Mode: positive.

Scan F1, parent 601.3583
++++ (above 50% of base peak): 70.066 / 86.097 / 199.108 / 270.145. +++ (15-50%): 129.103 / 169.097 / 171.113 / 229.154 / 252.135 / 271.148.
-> By mass alone: 129.103 C6H13N2O+, 86.097 C5H12N+, 70.066 C4H8N+. tR 9.1 min.

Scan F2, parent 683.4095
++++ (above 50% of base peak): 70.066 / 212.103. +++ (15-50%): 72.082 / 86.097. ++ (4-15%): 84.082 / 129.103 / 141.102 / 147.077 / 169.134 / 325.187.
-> By mass alone: 169.134 C9H17N2O+, 147.077 C5H11N2O3+, 129.103 C6H13N2O+, 86.097 C5H12N+, 84.082 C5H10N+, 72.082 C4H10N+, 70.066 C4H8N+. tR 9.1 min.

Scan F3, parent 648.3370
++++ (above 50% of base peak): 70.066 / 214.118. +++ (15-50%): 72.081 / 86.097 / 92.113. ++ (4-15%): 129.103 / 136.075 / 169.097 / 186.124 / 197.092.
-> By mass alone: 129.103 C6H13N2O+, 86.097 C5H12N+, 72.081 C4H10N+, 70.066 C4H8N+. tR 9.1 min.

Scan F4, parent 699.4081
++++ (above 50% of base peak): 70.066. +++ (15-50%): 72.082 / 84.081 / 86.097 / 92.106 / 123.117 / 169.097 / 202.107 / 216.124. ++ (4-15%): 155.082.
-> By mass alone: 123.117 C9H15+, 86.097 C5H12N+, 84.081 C5H10N+, 72.082 C4H10N+, 70.066 C4H8N+. tR 9.2 min.

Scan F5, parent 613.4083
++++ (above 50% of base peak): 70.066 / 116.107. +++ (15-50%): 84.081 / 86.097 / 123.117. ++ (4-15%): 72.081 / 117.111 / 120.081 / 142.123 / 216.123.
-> By mass alone: 123.117 C9H15+, 120.081 C8H10N+, 116.107 C6H14NO+, 86.097 C5H12N+, 84.081 C5H10N+, 72.081 C4H10N+, 70.066 C4H8N+. tR 9.2 min.

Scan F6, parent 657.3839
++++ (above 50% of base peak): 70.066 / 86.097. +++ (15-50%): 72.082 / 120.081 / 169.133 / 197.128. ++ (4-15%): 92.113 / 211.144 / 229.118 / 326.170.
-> By mass alone: 86.097 C5H12N+, 72.082 C4H10N+, 70.066 C4H8N+. tR 9.2 min.

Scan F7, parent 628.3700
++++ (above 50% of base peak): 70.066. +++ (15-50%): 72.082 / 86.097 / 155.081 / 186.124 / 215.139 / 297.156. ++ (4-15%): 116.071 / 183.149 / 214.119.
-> Tentative composition C33H50N5O7+. Confidence 0.51. tR 9.2 min.
Peak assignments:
  70.066: C4H8N+
  72.082: C4H10N+
  86.097: C5H12N+
  116.071: C5H10NO2+
  155.081: C7H11N2O2+
  183.149: C10H19N2O+
  186.124: C8H16N3O2+
  214.119: C9H16N3O3+
  215.139: C10H19N2O3+
  297.156: C13H21N4O4+

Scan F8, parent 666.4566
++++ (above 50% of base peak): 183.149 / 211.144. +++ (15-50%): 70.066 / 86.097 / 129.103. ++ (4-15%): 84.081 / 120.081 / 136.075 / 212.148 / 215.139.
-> By mass alone: 129.103 C6H13N2O+, 120.081 C8H10N+, 86.097 C5H12N+, 84.081 C5H10N+, 70.066 C4H8N+. tR 9.2 min.

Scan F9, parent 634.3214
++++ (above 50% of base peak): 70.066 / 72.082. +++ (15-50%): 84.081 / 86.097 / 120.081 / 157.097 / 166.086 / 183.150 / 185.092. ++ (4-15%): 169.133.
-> By mass alone: 120.081 C8H10N+, 86.097 C5H12N+, 84.081 C5H10N+, 72.082 C4H10N+, 70.066 C4H8N+. tR 9.2 min.

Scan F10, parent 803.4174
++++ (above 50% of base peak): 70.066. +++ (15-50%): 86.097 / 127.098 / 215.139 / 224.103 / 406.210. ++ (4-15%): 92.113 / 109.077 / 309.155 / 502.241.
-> By mass alone: 127.098 C5H11N4+, 109.077 C6H9N2+, 86.097 C5H12N+, 70.066 C4H8N+. tR 9.3 min.

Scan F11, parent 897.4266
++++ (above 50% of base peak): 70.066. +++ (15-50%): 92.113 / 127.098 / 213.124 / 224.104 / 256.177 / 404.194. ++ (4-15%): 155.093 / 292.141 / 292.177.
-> By mass alone: 155.093 C6H11N4O+, 127.098 C5H11N4+, 70.066 C4H8N+. tR 9.3 min.

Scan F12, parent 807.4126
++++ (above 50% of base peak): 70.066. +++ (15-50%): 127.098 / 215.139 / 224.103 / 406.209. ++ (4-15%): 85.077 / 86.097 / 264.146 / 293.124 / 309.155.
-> By mass alone: 127.098 C5H11N4+, 86.097 C5H12N+, 85.077 C4H9N2+, 70.066 C4H8N+. tR 9.3 min.

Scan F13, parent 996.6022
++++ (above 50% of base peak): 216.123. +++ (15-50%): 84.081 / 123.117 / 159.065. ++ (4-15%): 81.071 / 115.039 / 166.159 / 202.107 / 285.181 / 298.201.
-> By mass alone: 166.159 C11H20N+, 123.117 C9H15+, 115.039 C5H7O3+, 84.081 C5H10N+, 81.071 C6H9+. tR 9.3 min.

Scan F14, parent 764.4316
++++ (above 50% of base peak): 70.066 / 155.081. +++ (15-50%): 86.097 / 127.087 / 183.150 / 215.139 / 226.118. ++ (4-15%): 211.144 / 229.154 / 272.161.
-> By mass alone: 127.087 C6H11N2O+, 86.097 C5H12N+, 70.066 C4H8N+. tR 9.3 min.

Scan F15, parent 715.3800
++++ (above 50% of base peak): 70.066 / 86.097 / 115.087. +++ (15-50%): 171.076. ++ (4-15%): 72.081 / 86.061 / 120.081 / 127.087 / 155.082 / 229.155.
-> Tentative formulas, best first: C38H55N2O11+ (score 0.22, explains 89%). By mass alone: 171.076 C7H11N2O3+, 155.082 C7H11N2O2+, 120.081 C8H10N+, 115.087 C5H11N2O+, 86.097 C5H12N+, 86.061 C4H8NO+, 72.081 C4H10N+, 70.066 C4H8N+. tR 9.3 min.

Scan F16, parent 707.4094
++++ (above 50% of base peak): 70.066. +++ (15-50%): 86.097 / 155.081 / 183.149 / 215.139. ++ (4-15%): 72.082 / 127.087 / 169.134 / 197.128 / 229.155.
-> By mass alone: 127.087 C6H11N2O+, 86.097 C5H12N+, 72.082 C4H10N+, 70.066 C4H8N+. tR 9.3 min.

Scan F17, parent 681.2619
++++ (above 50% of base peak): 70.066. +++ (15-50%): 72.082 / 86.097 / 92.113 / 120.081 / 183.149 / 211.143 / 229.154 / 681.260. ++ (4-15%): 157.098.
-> By mass alone: 157.098 C7H13N2O2+, 120.081 C8H10N+, 86.097 C5H12N+, 72.082 C4H10N+, 70.066 C4H8N+. tR 9.3 min.

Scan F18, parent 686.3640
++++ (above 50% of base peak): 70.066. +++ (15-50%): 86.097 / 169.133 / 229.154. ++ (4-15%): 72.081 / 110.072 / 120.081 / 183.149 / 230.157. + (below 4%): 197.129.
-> By mass alone: 110.072 C5H8N3+, 86.097 C5H12N+, 72.081 C4H10N+, 70.066 C4H8N+. tR 9.4 min.

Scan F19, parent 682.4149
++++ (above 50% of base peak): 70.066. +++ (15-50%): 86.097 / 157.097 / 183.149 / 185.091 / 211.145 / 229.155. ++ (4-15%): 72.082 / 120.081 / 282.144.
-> By mass alone: 120.081 C8H10N+, 86.097 C5H12N+, 72.082 C4H10N+, 70.066 C4H8N+. tR 9.4 min.

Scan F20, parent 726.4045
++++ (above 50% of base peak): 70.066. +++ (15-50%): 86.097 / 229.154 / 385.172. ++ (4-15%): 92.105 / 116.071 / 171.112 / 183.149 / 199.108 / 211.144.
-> By mass alone: 86.097 C5H12N+, 70.066 C4H8N+. tR 9.4 min.

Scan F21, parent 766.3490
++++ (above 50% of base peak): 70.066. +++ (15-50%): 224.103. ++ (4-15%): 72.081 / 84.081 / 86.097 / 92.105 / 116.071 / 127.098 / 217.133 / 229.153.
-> By mass alone: 127.098 C5H11N4+, 116.071 C5H10NO2+, 86.097 C5H12N+, 84.081 C5H10N+, 72.081 C4H10N+, 70.066 C4H8N+. tR 9.4 min.

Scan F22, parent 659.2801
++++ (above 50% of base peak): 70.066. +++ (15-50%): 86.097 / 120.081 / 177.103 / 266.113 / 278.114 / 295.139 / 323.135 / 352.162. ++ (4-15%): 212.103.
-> By mass alone: 120.081 C8H10N+, 86.097 C5H12N+, 70.066 C4H8N+. tR 9.4 min.

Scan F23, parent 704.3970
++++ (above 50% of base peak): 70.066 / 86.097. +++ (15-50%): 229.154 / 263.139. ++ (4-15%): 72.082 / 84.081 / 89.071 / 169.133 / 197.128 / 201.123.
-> By mass alone: 89.071 C3H9N2O+, 86.097 C5H12N+, 84.081 C5H10N+, 72.082 C4H10N+, 70.066 C4H8N+. tR 9.5 min.

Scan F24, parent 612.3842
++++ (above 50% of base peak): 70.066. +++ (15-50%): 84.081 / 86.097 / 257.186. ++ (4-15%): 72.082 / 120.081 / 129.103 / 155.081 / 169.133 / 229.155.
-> By mass alone: 129.103 C6H13N2O+, 120.081 C8H10N+, 86.097 C5H12N+, 84.081 C5H10N+, 72.082 C4H10N+, 70.066 C4H8N+. tR 9.5 min.

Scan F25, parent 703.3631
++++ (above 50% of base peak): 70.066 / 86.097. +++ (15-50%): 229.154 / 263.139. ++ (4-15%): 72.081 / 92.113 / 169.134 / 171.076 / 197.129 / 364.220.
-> By mass alone: 86.097 C5H12N+, 72.081 C4H10N+, 70.066 C4H8N+. tR 9.5 min.

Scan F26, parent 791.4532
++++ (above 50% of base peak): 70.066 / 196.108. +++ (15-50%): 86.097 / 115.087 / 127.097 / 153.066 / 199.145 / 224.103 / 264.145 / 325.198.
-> By mass alone: 115.087 C5H11N2O+, 86.097 C5H12N+, 70.066 C4H8N+. tR 9.5 min.

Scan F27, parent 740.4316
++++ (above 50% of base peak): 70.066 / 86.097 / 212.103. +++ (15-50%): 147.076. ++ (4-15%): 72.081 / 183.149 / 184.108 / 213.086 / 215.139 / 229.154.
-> By mass alone: 86.097 C5H12N+, 72.081 C4H10N+, 70.066 C4H8N+. tR 9.5 min.

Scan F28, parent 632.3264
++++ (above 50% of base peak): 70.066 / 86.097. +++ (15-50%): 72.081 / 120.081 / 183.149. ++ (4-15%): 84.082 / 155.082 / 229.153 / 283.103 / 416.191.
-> By mass alone: 120.081 C8H10N+, 86.097 C5H12N+, 84.082 C5H10N+, 72.081 C4H10N+, 70.066 C4H8N+. tR 9.5 min.

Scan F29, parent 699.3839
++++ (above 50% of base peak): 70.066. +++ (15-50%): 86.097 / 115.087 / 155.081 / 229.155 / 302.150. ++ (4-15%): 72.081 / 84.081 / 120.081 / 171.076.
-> Tentative formulas, best first: C40H49F2N6O3+ (score 0.21, explains 94%); C37H50F3N6O4+ (score 0.16, explains 94%). By mass alone: 120.081 C8H10N+, 115.087 C5H11N2O+, 86.097 C5H12N+, 84.081 C5H10N+, 72.081 C4H10N+, 70.066 C4H8N+. tR 9.5 min.

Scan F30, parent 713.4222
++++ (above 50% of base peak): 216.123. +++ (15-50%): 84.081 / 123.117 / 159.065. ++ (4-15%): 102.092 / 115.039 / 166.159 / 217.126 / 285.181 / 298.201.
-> Tentative composition C36H61N2O12+. Confidence 0.67. tR 9.6 min.
Peak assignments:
  84.081: C5H10N+
  102.092: C5H12NO+
  115.039: C5H7O3+
  123.117: C9H15+
  159.065: C7H11O4+
  166.159: C11H20N+
  216.123: C10H18NO4+
  298.201: C16H28NO4+

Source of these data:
Organism or sample type: Theonella swinhoei
Mass spectrometer: Q Exactive
Preparation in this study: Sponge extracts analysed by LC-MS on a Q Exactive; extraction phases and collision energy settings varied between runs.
Material: sponge tissue
Data set: Theonella swinhoei (white chemotype)
